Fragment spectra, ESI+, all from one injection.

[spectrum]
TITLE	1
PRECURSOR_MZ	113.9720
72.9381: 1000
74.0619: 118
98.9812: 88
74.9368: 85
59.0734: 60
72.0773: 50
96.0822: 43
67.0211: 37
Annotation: Likely inorganic or metal-containing ion. RT 17 s.

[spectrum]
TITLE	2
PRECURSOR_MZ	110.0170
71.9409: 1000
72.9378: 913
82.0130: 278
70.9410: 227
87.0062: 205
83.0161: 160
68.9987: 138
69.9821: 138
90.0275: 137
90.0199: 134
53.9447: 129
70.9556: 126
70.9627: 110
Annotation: Likely inorganic or metal-containing ion. RT 23 s.

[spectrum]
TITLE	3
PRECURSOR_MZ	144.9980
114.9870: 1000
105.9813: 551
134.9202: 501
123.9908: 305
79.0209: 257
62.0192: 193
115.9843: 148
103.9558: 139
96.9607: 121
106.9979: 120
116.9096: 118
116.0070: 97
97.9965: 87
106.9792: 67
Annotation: Likely inorganic or metal-containing ion. RT 39 s.

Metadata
Organism: Camellia sinensis
Sample: material: green tea
Data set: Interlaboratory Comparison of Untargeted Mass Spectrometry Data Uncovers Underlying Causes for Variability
